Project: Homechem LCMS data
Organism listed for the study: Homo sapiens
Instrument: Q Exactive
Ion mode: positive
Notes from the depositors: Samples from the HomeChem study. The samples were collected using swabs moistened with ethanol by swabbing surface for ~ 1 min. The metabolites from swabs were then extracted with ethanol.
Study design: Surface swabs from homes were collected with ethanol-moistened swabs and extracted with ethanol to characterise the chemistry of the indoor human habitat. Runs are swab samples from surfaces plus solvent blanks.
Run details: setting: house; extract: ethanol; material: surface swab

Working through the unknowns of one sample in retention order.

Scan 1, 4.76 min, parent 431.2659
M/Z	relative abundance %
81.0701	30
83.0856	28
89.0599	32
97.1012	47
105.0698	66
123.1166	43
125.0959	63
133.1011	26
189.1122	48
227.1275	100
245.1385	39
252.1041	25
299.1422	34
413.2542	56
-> Ion formula probably C22H39O8+.
Assigned peaks: m/z 81.0701 C6H9+; m/z 83.0856 C6H11+; m/z 89.0599 C4H9O2+; m/z 97.1012 C7H13+; m/z 105.0698 C8H9+; m/z 123.1166 C9H15+; m/z 133.1011 C10H13+; m/z 189.1122 C9H17O4+; m/z 227.1275 C12H19O4+; m/z 245.1385 C12H21O5+; m/z 413.2542 C22H37O7+

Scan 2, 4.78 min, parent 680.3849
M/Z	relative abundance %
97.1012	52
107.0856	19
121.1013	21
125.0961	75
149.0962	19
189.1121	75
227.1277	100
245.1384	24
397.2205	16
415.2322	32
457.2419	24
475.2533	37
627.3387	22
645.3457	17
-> Ion formula probably C32H58NO14+.
Assigned peaks: m/z 97.1012 C7H13+; m/z 107.0856 C8H11+; m/z 149.0962 C10H13O+; m/z 189.1121 C9H17O4+; m/z 227.1277 C12H19O4+; m/z 245.1384 C12H21O5+; m/z 397.2205 C21H33O7+; m/z 415.2322 C21H35O8+; m/z 457.2419 C23H37O9+; m/z 475.2533 C23H39O10+; m/z 627.3387 C32H51O12+; m/z 645.3457 C32H53O13+

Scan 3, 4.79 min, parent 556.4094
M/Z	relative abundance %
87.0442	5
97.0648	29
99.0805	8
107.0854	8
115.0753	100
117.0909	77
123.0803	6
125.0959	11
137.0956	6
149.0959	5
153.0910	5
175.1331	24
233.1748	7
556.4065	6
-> Small ions: 149.0959 C10H13O+, 137.0956 C9H13O+, 117.0909 C6H13O2+, 115.0753 C6H11O2+, 107.0854 C8H11+, 99.0805 C6H11O+, 97.0648 C6H9O+. Tentative formulas, best first: C33H54N3O4+ 0.12. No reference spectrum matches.

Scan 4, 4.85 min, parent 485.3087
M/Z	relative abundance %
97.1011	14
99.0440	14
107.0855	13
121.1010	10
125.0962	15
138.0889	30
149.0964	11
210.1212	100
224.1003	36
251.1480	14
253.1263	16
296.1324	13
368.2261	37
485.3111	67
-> Small ions: 149.0964 C10H13O+, 107.0855 C8H11+, 99.0440 C5H7O2+, 97.1011 C7H13+. No formula scored well. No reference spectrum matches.

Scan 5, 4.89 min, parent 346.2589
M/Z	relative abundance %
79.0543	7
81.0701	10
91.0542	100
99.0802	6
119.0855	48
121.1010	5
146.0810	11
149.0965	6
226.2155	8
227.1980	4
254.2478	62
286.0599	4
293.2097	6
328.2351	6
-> The ion is C18H36NO5+. This scan alone may not settle the call.
Assigned peaks: m/z 79.0543 C6H7+; m/z 81.0701 C6H9+; m/z 91.0542 C7H7+; m/z 99.0802 C6H11O+; m/z 119.0855 C9H11+; m/z 149.0965 C10H13O+; m/z 226.2155 C14H28NO+; m/z 254.2478 C16H32NO+

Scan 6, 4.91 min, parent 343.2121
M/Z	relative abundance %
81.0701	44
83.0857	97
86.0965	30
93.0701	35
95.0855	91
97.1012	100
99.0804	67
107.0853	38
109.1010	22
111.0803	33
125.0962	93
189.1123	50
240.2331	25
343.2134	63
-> Small ions: 111.0803 C7H11O+, 109.1010 C8H13+, 107.0853 C8H11+, 99.0804 C6H11O+, 97.1012 C7H13+, 95.0855 C7H11+, 93.0701 C7H9+, 86.0965 C5H12N+, 83.0857 C6H11+, 81.0701 C6H9+. Often a marker: 86.0965 (leucine or isoleucine immonium); isomers are possible. No formula scored well. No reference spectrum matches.

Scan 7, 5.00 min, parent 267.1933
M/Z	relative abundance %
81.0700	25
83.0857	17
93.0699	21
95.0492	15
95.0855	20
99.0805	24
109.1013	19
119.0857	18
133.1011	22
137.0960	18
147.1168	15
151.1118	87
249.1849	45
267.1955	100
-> Small ions: 99.0805 C6H11O+, 83.0857 C6H11+. No formula scored well. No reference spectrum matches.

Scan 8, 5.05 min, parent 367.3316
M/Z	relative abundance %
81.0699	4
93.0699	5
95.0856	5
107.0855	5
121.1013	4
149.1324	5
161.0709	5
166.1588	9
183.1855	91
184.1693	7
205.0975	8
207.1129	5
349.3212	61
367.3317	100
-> Likely 1,13-diazacyclotetracosane-2,14-dione, O=C1CCCCCCCCCCNC(=O)CCCCCCCCCCN1 (C22H42N2O2, [M+H]+).
Assigned peaks: m/z 81.0699 C6H9+; m/z 93.0699 C7H9+; m/z 95.0856 C7H11+; m/z 107.0855 C8H11+; m/z 149.1324 C11H17+; m/z 166.1588 C11H20N+; m/z 183.1855 C11H23N2+; m/z 184.1693 C11H22NO+; m/z 349.3212 C22H41N2O+; m/z 367.3317 C22H43N2O2+ (precursor)
Ranked candidates for C22H42N2O2 [M+H]+: 74% 1,13-diazacyclotetracosane-2,14-dione, O=C1CCCCCCCCCCNC(=O)CCCCCCCCCCN1; 26% something else

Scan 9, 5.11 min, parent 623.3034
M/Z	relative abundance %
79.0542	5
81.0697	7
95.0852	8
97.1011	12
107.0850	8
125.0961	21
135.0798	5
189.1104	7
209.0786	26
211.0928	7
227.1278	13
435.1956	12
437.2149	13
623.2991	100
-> Small ions: 107.0850 C8H11+, 97.1011 C7H13+, 95.0852 C7H11+, 81.0697 C6H9+, 79.0542 C6H7+. No formula scored well. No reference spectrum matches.

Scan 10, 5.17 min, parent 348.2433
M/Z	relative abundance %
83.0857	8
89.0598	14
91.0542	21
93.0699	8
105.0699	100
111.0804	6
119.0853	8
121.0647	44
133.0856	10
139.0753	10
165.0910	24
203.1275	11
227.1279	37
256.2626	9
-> Small ions: 133.0856 C6H13O3+, 121.0647 C8H9O+, 119.0853 C9H11+, 111.0804 C7H11O+, 105.0699 C8H9+, 93.0699 C7H9+, 91.0542 C7H7+, 89.0598 C4H9O2+, 83.0857 C6H11+. Often a marker: 91.0542 (benzyl or tropylium); isomers are possible. No formula scored well. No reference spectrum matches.

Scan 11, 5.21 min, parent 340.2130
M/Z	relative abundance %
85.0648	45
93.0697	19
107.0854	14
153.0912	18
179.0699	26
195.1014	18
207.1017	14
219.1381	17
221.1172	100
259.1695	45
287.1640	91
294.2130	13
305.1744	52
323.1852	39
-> Ion formula probably C18H30NO5+.
Assigned peaks: m/z 85.0648 C5H9O+; m/z 93.0697 C7H9+; m/z 107.0854 C8H11+; m/z 153.0912 C9H13O2+; m/z 179.0699 C10H11O3+; m/z 195.1014 C11H15O3+; m/z 207.1017 C12H15O3+; m/z 219.1381 C14H19O2+; m/z 221.1172 C13H17O3+; m/z 259.1695 C17H23O2+; m/z 287.1640 C18H23O3+; m/z 305.1744 C18H25O4+; m/z 323.1852 C18H27O5+

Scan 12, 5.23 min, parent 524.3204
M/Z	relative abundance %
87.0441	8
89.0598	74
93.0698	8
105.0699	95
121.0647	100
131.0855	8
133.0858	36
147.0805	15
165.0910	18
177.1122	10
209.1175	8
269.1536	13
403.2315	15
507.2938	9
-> Ion formula probably C28H46NO8+.
Assigned peaks: m/z 87.0441 C4H7O2+; m/z 93.0698 C7H9+; m/z 105.0699 C8H9+; m/z 121.0647 C8H9O+; m/z 131.0855 C10H11+; m/z 147.0805 C10H11O+; m/z 165.0910 C10H13O2+; m/z 209.1175 C12H17O3+; m/z 269.1536 C18H21O2+; m/z 403.2315 C20H35O8+; m/z 507.2938 C28H43O8+

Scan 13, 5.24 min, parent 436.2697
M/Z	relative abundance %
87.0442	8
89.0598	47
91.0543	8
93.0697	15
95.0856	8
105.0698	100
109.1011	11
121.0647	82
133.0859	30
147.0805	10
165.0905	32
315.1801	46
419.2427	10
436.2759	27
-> Likely formula C24H34O6 ([M+NH4]+, ion C24H38NO6+).
Assigned peaks: m/z 87.0442 C4H7O2+; m/z 91.0543 C7H7+; m/z 93.0697 C7H9+; m/z 95.0856 C7H11+; m/z 105.0698 C8H9+; m/z 109.1011 C8H13+; m/z 121.0647 C8H9O+; m/z 147.0805 C10H11O+; m/z 165.0905 C10H13O2+; m/z 315.1801 C16H27O6+; m/z 419.2427 C24H35O6+
Ranked candidates for C24H34O6 [M+NH4]+: 10% CC(c1ccccc1)c1ccc(OCCOCCOCCOCCOCCO)cc1 (in silico); 90% something else

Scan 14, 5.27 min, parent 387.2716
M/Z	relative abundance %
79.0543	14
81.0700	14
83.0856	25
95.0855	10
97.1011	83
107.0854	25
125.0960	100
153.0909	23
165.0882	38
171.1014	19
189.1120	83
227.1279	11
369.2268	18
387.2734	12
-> Ion formula probably C19H40NaO6+. This ion alone may not settle the call.
Assigned peaks: m/z 79.0543 C6H7+; m/z 81.0700 C6H9+; m/z 83.0856 C6H11+; m/z 95.0855 C7H11+; m/z 97.1011 C7H13+; m/z 107.0854 C8H11+; m/z 153.0909 C9H13O2+; m/z 171.1014 C9H15O3+; m/z 189.1120 C9H17O4+; m/z 387.2734 C19H40NaO6+ (precursor)

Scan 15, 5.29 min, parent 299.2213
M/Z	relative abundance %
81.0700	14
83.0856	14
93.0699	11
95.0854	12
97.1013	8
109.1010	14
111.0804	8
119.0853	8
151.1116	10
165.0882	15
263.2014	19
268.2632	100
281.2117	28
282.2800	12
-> Ion formula probably C17H31O4+.

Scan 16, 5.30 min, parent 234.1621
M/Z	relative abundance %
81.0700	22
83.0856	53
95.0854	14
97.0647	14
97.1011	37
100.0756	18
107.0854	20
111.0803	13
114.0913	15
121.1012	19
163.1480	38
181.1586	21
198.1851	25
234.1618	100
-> Tentatively 12-chlorododecanamide, NC(=O)CCCCCCCCCCCCl or a related isomer (C12H24ClNO, [M+H]+).
Assigned peaks: m/z 81.0700 C6H9+; m/z 83.0856 C6H11+; m/z 95.0854 C7H11+; m/z 97.0647 C6H9O+; m/z 97.1011 C7H13+; m/z 100.0756 C5H10NO+; m/z 107.0854 C8H11+; m/z 111.0803 C7H11O+; m/z 114.0913 C6H12NO+; m/z 198.1851 C12H24NO+; m/z 234.1618 C12H25ClNO+ (precursor)
Ranked candidates for C12H24ClNO [M+H]+: 68% 12-chlorododecanamide, NC(=O)CCCCCCCCCCCCl; 32% something else

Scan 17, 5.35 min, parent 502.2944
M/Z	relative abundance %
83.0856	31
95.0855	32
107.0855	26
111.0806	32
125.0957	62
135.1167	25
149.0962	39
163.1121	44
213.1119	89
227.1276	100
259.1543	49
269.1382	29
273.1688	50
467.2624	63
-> Small ions: 163.1121 C11H15O+, 149.0962 C10H13O+, 135.1167 C10H15+, 111.0806 C7H11O+, 107.0855 C8H11+, 95.0855 C7H11+, 83.0856 C6H11+. No formula scored well. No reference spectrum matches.

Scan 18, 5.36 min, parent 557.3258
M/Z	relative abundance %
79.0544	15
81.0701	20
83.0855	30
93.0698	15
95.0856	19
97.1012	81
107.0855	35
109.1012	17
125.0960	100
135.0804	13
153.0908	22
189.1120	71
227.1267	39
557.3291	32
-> Tentative formulas, best first: C36H45O5+ 0.87. Under C36H45O5+: fragments: 227.1267 C12H19O4+, 189.1120 C9H17O4+, 153.0908 C9H13O2+, 109.1012 C8H13+, 107.0855 C8H11+, 97.1012 C7H13+, 95.0856 C7H11+, 93.0698 C7H9+, 83.0855 C6H11+, 81.0701 C6H9+, 79.0544 C6H7+. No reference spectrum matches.

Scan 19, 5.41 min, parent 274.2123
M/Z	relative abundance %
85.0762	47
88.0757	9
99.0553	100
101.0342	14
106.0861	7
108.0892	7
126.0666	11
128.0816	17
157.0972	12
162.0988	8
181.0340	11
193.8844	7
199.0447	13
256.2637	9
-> Small ions: 157.0972 C7H13N2O2+, 128.0816 C5H10N3O+, 106.0861 C4H12NO2+, 101.0342 C3H5N2O2+, 99.0553 C4H7N2O+, 88.0757 C4H10NO+, 85.0762 C4H9N2+. Tentative formulas, best first: C13H28N3O3+ 0.35. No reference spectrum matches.

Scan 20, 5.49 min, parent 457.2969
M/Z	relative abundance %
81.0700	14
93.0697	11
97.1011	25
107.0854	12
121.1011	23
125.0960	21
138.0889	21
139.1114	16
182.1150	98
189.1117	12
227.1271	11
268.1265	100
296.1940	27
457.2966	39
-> Small ions: 139.1114 C9H15O+, 107.0854 C8H11+, 97.1011 C7H13+, 93.0697 C7H9+, 81.0700 C6H9+. No formula scored well. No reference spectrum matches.

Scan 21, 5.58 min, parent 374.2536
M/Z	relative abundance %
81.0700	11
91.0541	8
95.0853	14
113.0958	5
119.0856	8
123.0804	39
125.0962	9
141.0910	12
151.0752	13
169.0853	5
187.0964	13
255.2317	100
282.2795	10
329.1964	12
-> Ion formula probably C19H36NO6+. This ion alone may not settle the call.
Assigned peaks: m/z 81.0700 C6H9+; m/z 91.0541 C7H7+; m/z 95.0853 C7H11+; m/z 113.0958 C7H13O+; m/z 119.0856 C9H11+; m/z 141.0910 C8H13O2+; m/z 151.0752 C9H11O2+; m/z 169.0853 C9H13O3+; m/z 187.0964 C9H15O4+; m/z 255.2317 C16H31O2+; m/z 329.1964 C17H29O6+

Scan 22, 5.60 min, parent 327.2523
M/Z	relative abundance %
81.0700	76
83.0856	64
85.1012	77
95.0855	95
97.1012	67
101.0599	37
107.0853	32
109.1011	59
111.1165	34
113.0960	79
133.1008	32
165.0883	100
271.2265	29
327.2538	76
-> The ion is C19H35O4+.
Assigned peaks: m/z 81.0700 C6H9+; m/z 83.0856 C6H11+; m/z 85.1012 C6H13+; m/z 95.0855 C7H11+; m/z 97.1012 C7H13+; m/z 101.0599 C5H9O2+; m/z 107.0853 C8H11+; m/z 109.1011 C8H13+; m/z 111.1165 C8H15+; m/z 113.0960 C7H13O+; m/z 133.1008 C10H13+; m/z 271.2265 C16H31O3+; m/z 327.2538 C19H35O4+ (precursor)

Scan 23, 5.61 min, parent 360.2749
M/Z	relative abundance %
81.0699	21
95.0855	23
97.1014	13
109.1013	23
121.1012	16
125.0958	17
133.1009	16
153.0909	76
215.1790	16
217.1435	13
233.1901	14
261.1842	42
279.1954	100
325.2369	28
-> Likely formula C19H34O5 ([M+NH4]+, ion C19H38NO5+).
Assigned peaks: m/z 81.0699 C6H9+; m/z 95.0855 C7H11+; m/z 97.1014 C7H13+; m/z 109.1013 C8H13+; m/z 133.1009 C10H13+; m/z 153.0909 C9H13O2+; m/z 215.1790 C16H23+; m/z 217.1435 C11H21O4+; m/z 233.1901 C16H25O+; m/z 261.1842 C17H25O2+; m/z 279.1954 C17H27O3+; m/z 325.2369 C19H33O4+
Ranked candidates for C19H34O5 [M+NH4]+: 12% CCOC(=O)CCCCCCCC(=O)CCCCCCCC(=O)O (in silico); 88% something else

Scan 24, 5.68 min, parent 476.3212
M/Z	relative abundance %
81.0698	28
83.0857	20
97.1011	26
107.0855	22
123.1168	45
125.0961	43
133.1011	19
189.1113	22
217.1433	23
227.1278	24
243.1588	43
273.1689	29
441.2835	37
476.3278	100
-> Neutral losses: H2O + NH3 to 441.2835. Tentative formulas, best first: C24H46NO8+ 0.84. Under C24H46NO8+: fragment formulas: 441.2835 C24H41O7+, 273.1689 C14H25O5+, 243.1588 C13H23O4+, 227.1278 C12H19O4+, 217.1433 C11H21O4+, 189.1113 C9H17O4+, 133.1011 C10H13+, 123.1168 C9H15+, 107.0855 C8H11+, 97.1011 C7H13+, 83.0857 C6H11+, 81.0698 C6H9+. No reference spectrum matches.

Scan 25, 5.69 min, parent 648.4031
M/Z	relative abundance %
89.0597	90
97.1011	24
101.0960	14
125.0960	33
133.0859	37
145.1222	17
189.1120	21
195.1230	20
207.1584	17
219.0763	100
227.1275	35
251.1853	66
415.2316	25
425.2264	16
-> Small ions: 145.1222 C8H17O2+, 133.0859 C6H13O3+, 101.0960 C6H13O+, 97.1011 C7H13+, 89.0597 C4H9O2+. Often a marker: 133.0859 (polyethylene glycol unit), 89.0597 (polyethylene glycol unit); isomers are possible. No formula scored well. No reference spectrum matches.

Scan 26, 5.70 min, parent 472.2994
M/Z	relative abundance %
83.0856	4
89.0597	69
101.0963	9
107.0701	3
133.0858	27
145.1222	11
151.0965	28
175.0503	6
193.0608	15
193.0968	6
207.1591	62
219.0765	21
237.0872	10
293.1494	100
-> Small ions: 151.0965 C6H15O4+, 145.1222 C8H17O2+, 133.0858 C6H13O3+, 101.0963 C6H13O+, 89.0597 C4H9O2+. Often a marker: 133.0858 (polyethylene glycol unit), 89.0597 (polyethylene glycol unit); isomers are possible. No formula scored well. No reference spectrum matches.

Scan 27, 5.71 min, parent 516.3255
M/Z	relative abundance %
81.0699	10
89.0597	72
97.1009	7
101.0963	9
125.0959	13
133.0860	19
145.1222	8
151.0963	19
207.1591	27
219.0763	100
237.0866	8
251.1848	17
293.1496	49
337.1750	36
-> Small ions: 151.0963 C6H15O4+, 145.1222 C8H17O2+, 133.0860 C6H13O3+, 101.0963 C6H13O+, 97.1009 C7H13+, 89.0597 C4H9O2+, 81.0699 C6H9+. Often a marker: 133.0860 (polyethylene glycol unit), 89.0597 (polyethylene glycol unit); isomers are possible. No formula scored well. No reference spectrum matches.

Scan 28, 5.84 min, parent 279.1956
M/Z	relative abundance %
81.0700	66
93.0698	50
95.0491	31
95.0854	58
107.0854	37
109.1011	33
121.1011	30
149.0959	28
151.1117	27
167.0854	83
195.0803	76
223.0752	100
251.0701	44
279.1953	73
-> The ion is C17H27O3+.
Assigned peaks: m/z 81.0700 C6H9+; m/z 93.0698 C7H9+; m/z 95.0491 C6H7O+; m/z 95.0854 C7H11+; m/z 107.0854 C8H11+; m/z 109.1011 C8H13+; m/z 149.0959 C10H13O+; m/z 151.1117 C10H15O+; m/z 279.1953 C17H27O3+ (precursor)

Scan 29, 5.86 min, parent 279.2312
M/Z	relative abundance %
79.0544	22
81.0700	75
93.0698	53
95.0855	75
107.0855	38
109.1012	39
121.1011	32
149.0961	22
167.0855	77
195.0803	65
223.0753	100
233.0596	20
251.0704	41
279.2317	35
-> The ion is C18H31O2+.
Assigned peaks: m/z 79.0544 C6H7+; m/z 81.0700 C6H9+; m/z 93.0698 C7H9+; m/z 95.0855 C7H11+; m/z 107.0855 C8H11+; m/z 109.1012 C8H13+; m/z 149.0961 C10H13O+; m/z 279.2317 C18H31O2+ (precursor)
